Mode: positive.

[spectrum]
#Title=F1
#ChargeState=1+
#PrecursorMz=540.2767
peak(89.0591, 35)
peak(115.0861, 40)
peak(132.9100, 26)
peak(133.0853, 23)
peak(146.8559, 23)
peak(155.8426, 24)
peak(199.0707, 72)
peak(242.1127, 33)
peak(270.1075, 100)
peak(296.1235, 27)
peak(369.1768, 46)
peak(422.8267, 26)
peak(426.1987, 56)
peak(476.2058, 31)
No confident match or formula. Elutes at 466 s. CE 35.

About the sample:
Sample origin: Homo sapiens
Acquired on: Obitrap ID-X Tribrid
Decomposition stage: Skeletonised
Time: 834 days post-mortem
Method: HILIC, positive ESI, metabolomics
Clinical group: deceased body donor
Material: tibial bone
Project: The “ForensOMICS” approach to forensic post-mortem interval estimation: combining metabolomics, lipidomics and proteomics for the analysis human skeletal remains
